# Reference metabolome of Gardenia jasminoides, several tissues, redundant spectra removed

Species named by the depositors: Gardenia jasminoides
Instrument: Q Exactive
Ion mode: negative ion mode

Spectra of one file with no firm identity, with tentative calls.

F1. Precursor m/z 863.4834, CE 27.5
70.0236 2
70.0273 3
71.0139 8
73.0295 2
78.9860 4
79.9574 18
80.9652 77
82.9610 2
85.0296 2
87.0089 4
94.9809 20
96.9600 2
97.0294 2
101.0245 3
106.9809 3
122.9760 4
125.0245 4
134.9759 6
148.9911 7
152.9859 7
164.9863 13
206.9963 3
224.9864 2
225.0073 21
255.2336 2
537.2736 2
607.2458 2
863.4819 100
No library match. Formula: undetermined. Fragments with one fitting formula: 125.0245 C6H5O3-, 87.0089 C3H3O3-, 71.0139 C3H3O2-.

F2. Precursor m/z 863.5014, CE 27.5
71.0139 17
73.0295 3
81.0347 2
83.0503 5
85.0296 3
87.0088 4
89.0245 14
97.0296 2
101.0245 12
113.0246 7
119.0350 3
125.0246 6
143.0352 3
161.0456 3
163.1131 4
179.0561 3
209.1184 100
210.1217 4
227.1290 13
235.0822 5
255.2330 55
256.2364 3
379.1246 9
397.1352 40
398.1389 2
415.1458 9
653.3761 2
Tentative composition C43H75O17-.
Peak assignments: 415.1458 = C15H27O13-; 397.1352 = C15H25O12-; 379.1246 = C15H23O11-; 255.2330 = C16H31O2-; 235.0822 = C9H15O7-; 227.1290 = C12H19O4-; 209.1184 = C12H17O3-; 163.1131 = C11H15O-; 125.0246 = C6H5O3-; 113.0246 = C5H5O3-; 101.0245 = C4H5O3-; 89.0245 = C3H5O3-; 87.0088 = C3H3O3-; 83.0503 = C5H7O-; 71.0139 = C3H3O2-

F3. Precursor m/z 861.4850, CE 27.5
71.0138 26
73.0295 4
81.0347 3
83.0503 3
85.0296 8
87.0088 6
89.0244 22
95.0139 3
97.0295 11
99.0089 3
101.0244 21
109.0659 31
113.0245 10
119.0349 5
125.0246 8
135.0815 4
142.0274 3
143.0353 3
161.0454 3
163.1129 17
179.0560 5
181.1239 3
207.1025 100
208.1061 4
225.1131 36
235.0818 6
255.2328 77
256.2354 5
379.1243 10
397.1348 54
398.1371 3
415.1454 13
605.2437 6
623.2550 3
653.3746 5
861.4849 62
Ion C43H73O17-, likely [M-H]- of C43H74O17; structure open.
Peak assignments: 861.4849 = C43H73O17- precursor; 415.1454 = C15H27O13-; 397.1348 = C15H25O12-; 255.2328 = C16H31O2-; 225.1131 = C12H17O4-; 207.1025 = C12H15O3-; 179.0560 = C6H11O6-; 163.1129 = C11H15O-; 135.0815 = C9H11O-; 125.0246 = C6H5O3-; 119.0349 = C4H7O4-; 113.0245 = C5H5O3-; 109.0659 = C7H9O-; 101.0244 = C4H5O3-; 97.0295 = C5H5O2-; 89.0244 = C3H5O3-; 87.0088 = C3H3O3-; 85.0296 = C4H5O2-; 71.0138 = C3H3O2-

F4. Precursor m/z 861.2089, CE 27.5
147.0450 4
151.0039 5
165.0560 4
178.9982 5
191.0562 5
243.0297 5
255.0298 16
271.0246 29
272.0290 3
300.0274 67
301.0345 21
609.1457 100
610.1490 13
Ion C39H41O22-, likely [M+HCOO]- of C38H40O20; structure open. Class: Flavonoids.
Peak assignments: 609.1457 = C27H29O16-; 300.0274 = C15H8O7-•; 243.0297 = C13H7O5-; 191.0562 = C7H11O6-

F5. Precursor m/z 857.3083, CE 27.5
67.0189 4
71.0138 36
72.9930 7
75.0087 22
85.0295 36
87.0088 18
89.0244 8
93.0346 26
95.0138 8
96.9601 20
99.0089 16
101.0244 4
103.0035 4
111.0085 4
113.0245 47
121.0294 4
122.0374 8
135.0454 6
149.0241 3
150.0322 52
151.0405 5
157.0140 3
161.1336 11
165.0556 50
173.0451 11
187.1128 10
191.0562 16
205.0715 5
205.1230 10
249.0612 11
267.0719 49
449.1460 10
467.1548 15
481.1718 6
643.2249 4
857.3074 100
Tentative composition C39H53O21-.
Peak assignments: 857.3074 = C39H53O21- precursor; 643.2249 = C29H39O16-; 481.1718 = C23H29O11-; 449.1460 = C22H25O10-; 267.0719 = C9H15O9-; 249.0612 = C9H13O8-; 205.1230 = C13H17O2-; 205.0715 = C8H13O6-; 191.0562 = C7H11O6-; 187.1128 = C13H15O-; 173.0451 = C7H9O5-; 165.0556 = C9H9O3-; 161.1336 = C12H17-; 157.0140 = C6H5O5-; 151.0405 = C8H7O3-; 150.0322 = C8H6O3-•; 149.0241 = C8H5O3-; 135.0454 = C8H7O2-; 122.0374 = C7H6O2-•; 121.0294 = C7H5O2-; 113.0245 = C5H5O3-; 111.0085 = C5H3O3-; 103.0035 = C3H3O4-; 101.0244 = C4H5O3-; 99.0089 = C4H3O3-; 95.0138 = C5H3O2-; 93.0346 = C6H5O-; 89.0244 = C3H5O3-; 87.0088 = C3H3O3-; 85.0295 = C4H5O2-; 75.0087 = C2H3O3-; 72.9930 = C2HO3-; 71.0138 = C3H3O2-; 67.0189 = C4H3O-

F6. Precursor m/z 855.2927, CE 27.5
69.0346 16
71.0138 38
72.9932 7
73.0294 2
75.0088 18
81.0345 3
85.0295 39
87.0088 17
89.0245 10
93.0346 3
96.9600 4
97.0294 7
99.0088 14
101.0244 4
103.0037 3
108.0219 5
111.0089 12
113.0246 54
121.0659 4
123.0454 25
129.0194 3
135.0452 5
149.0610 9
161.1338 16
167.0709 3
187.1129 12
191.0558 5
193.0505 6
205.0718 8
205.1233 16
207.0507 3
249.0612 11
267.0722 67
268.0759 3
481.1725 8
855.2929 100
Ion C39H51O21-, likely [M-H]- of C39H52O21; structure open.
Peak assignments: 855.2929 = C39H51O21- precursor; 481.1725 = C23H29O11-; 267.0722 = C9H15O9-; 205.1233 = C13H17O2-; 205.0718 = C8H13O6-; 193.0505 = C10H9O4-; 191.0558 = C7H11O6-; 187.1129 = C13H15O-; 167.0709 = C9H11O3-; 161.1338 = C12H17-; 149.0610 = C9H9O2-; 135.0452 = C8H7O2-; 129.0194 = C5H5O4-; 123.0454 = C7H7O2-; 121.0659 = C8H9O-; 113.0246 = C5H5O3-; 111.0089 = C5H3O3-; 103.0037 = C3H3O4-; 101.0244 = C4H5O3-; 99.0088 = C4H3O3-; 97.0294 = C5H5O2-; 93.0346 = C6H5O-; 89.0245 = C3H5O3-; 87.0088 = C3H3O3-; 85.0295 = C4H5O2-; 81.0345 = C5H5O-; 75.0088 = C2H3O3-; 72.9932 = C2HO3-; 71.0138 = C3H3O2-; 69.0346 = C4H5O-

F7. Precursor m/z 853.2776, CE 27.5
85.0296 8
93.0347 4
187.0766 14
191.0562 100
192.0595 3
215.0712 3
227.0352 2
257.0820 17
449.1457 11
Tentative composition C39H49O21-.
Peak assignments: 449.1457 = C22H25O10-; 257.0820 = C15H13O4-; 191.0562 = C7H11O6-; 187.0766 = C12H11O2-; 93.0347 = C6H5O-; 85.0296 = C4H5O2-

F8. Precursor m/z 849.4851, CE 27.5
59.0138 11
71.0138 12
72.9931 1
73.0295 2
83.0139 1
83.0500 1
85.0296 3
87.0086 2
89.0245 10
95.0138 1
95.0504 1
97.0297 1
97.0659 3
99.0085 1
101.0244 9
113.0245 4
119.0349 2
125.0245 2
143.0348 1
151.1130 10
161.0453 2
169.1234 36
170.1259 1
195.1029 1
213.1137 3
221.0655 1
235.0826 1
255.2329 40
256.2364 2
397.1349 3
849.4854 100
Ion C42H73O17-, likely [M-H]- of C42H74O17; structure open.
Peak assignments: 849.4854 = C42H73O17- precursor; 397.1349 = C15H25O12-; 255.2329 = C16H31O2-; 213.1137 = C11H17O4-; 169.1234 = C10H17O2-; 161.0453 = C6H9O5-; 151.1130 = C10H15O-; 125.0245 = C6H5O3-; 119.0349 = C4H7O4-; 113.0245 = C5H5O3-; 101.0244 = C4H5O3-; 97.0659 = C6H9O-; 89.0245 = C3H5O3-; 87.0086 = C3H3O3-; 85.0296 = C4H5O2-; 73.0295 = C3H5O2-; 71.0138 = C3H3O2-; 59.0138 = C2H3O2-

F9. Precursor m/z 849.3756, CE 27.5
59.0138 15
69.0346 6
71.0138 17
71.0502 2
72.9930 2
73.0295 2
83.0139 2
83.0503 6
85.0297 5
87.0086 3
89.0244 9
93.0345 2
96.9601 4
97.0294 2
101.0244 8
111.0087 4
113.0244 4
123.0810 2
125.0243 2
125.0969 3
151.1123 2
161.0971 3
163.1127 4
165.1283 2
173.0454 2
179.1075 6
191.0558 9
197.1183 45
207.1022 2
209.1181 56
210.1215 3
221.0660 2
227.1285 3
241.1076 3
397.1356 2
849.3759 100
Tentative composition C39H61O20-.
Peak assignments: 849.3759 = C39H61O20- precursor; 227.1285 = C12H19O4-; 209.1181 = C12H17O3-; 197.1183 = C11H17O3-; 191.0558 = C7H11O6-; 179.1075 = C11H15O2-; 165.1283 = C11H17O-; 163.1127 = C11H15O-; 161.0971 = C11H13O-; 125.0969 = C8H13O-; 125.0243 = C6H5O3-; 113.0244 = C5H5O3-; 111.0087 = C5H3O3-; 101.0244 = C4H5O3-; 93.0345 = C6H5O-; 89.0244 = C3H5O3-; 87.0086 = C3H3O3-; 85.0297 = C4H5O2-; 83.0503 = C5H7O-; 73.0295 = C3H5O2-; 71.0138 = C3H3O2-; 69.0346 = C4H5O-; 59.0138 = C2H3O2-

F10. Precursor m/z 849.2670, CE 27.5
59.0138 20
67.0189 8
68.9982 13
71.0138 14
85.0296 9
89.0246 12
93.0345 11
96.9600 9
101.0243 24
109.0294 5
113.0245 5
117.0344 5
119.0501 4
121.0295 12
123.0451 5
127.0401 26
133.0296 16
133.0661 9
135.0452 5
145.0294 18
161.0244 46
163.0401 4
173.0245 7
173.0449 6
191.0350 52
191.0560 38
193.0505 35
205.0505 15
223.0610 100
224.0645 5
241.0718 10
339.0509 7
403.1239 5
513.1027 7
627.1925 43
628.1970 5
Tentative composition C36H49O23-.
Peak assignments: 339.0509 = C18H11O7-; 241.0718 = C11H13O6-; 223.0610 = C11H11O5-; 205.0505 = C11H9O4-; 193.0505 = C10H9O4-; 191.0560 = C7H11O6-; 191.0350 = C10H7O4-; 163.0401 = C9H7O3-; 161.0244 = C9H5O3-; 145.0294 = C9H5O2-; 135.0452 = C8H7O2-; 133.0661 = C9H9O-; 133.0296 = C8H5O2-; 127.0401 = C6H7O3-; 123.0451 = C7H7O2-; 121.0295 = C7H5O2-; 119.0501 = C8H7O-; 117.0344 = C8H5O-; 113.0245 = C5H5O3-; 109.0294 = C6H5O2-; 101.0243 = C4H5O3-; 93.0345 = C6H5O-; 89.0246 = C3H5O3-; 85.0296 = C4H5O2-; 71.0138 = C3H3O2-; 68.9982 = C3HO2-; 67.0189 = C4H3O-; 59.0138 = C2H3O2-

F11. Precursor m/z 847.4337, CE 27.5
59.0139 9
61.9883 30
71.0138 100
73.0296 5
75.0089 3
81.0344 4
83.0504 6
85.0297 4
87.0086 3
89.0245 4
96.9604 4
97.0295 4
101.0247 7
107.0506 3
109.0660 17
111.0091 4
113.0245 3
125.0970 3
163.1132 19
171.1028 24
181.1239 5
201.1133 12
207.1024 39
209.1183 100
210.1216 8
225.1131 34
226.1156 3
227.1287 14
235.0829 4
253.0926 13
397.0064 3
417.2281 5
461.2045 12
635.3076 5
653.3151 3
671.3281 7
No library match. Formula: undetermined. Fragments with one fitting formula: 171.1028 C9H15O3-, 163.1132 C11H15O-, 109.0660 C7H9O-, 101.0247 C4H5O3-, 83.0504 C5H7O-, 71.0138 C3H3O2-, 59.0139 C2H3O2-.

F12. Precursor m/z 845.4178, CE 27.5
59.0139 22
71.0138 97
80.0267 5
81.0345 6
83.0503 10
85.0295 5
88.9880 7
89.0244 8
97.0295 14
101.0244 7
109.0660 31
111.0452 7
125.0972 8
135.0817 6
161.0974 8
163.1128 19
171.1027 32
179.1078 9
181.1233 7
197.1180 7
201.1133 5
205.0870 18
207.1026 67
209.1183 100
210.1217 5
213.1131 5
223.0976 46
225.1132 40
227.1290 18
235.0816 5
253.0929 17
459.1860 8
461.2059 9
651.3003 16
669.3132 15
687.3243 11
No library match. Formula: undetermined. Fragments with one fitting formula: 171.1027 C9H15O3-, 163.1128 C11H15O-, 135.0817 C9H11O-, 125.0972 C8H13O-, 111.0452 C6H7O2-, 109.0660 C7H9O-, 101.0244 C4H5O3-, 97.0295 C5H5O2-, 89.0244 C3H5O3-, 85.0295 C4H5O2-, 83.0503 C5H7O-, 81.0345 C5H5O-, 71.0138 C3H3O2-, 59.0139 C2H3O2-.

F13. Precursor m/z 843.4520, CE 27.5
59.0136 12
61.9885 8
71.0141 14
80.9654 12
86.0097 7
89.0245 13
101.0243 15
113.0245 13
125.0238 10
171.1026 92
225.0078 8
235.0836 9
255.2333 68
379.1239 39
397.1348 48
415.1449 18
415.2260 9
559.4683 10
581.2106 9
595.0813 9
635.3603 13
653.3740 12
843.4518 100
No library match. Formula: undetermined. Fragments with one fitting formula: 171.1026 C9H15O3-, 113.0245 C5H5O3-, 101.0243 C4H5O3-, 89.0245 C3H5O3-, 71.0141 C3H3O2-, 59.0136 C2H3O2-.

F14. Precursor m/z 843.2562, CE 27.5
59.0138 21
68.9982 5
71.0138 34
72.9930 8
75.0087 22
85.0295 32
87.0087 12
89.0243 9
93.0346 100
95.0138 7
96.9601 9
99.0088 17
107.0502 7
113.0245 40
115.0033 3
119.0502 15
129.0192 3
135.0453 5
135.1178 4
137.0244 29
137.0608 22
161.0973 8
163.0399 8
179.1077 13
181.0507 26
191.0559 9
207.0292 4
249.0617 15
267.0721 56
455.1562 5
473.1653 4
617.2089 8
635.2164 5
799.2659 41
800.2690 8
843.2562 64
Tentative composition C37H47O22-.
Peak assignments: 843.2562 = C37H47O22- precursor; 635.2164 = C34H35O12-; 617.2089 = C27H37O16-; 455.1562 = C21H27O11-; 267.0721 = C9H15O9-; 249.0617 = C9H13O8-; 191.0559 = C7H11O6-; 181.0507 = C9H9O4-; 179.1077 = C11H15O2-; 163.0399 = C9H7O3-; 161.0973 = C11H13O-; 137.0608 = C8H9O2-; 137.0244 = C7H5O3-; 135.1178 = C10H15-; 135.0453 = C8H7O2-; 119.0502 = C8H7O-; 113.0245 = C5H5O3-; 107.0502 = C7H7O-; 99.0088 = C4H3O3-; 95.0138 = C5H3O2-; 93.0346 = C6H5O-; 89.0243 = C3H5O3-; 87.0087 = C3H3O3-; 85.0295 = C4H5O2-; 75.0087 = C2H3O3-; 72.9930 = C2HO3-; 71.0138 = C3H3O2-; 68.9982 = C3HO2-; 59.0138 = C2H3O2-

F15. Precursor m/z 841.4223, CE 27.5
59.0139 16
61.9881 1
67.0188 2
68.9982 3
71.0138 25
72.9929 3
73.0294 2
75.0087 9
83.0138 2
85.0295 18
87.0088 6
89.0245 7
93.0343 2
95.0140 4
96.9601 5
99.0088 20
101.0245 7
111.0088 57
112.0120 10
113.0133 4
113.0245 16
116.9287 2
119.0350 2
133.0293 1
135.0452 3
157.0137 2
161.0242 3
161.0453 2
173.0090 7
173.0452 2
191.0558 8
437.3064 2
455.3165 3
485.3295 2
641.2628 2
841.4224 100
Ion C42H65O17-, likely [M-H]- of C42H66O17; structure open.
Peak assignments: 841.4224 = C42H65O17- precursor; 455.3165 = C29H43O4-; 191.0558 = C7H11O6-; 173.0090 = C6H5O6-; 161.0242 = C9H5O3-; 135.0452 = C8H7O2-; 113.0245 = C5H5O3-; 111.0088 = C5H3O3-; 101.0245 = C4H5O3-; 99.0088 = C4H3O3-; 95.0140 = C5H3O2-; 89.0245 = C3H5O3-; 87.0088 = C3H3O3-; 85.0295 = C4H5O2-; 75.0087 = C2H3O3-; 72.9929 = C2HO3-; 71.0138 = C3H3O2-; 68.9982 = C3HO2-; 59.0139 = C2H3O2-

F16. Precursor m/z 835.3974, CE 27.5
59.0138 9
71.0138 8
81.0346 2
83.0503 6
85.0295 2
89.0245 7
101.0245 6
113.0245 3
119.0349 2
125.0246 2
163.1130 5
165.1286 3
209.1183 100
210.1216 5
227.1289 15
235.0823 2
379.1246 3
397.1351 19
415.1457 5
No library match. Formula: undetermined. Fragments with one fitting formula: 101.0245 C4H5O3-, 89.0245 C3H5O3-, 83.0503 C5H7O-, 71.0138 C3H3O2-, 59.0138 C2H3O2-.
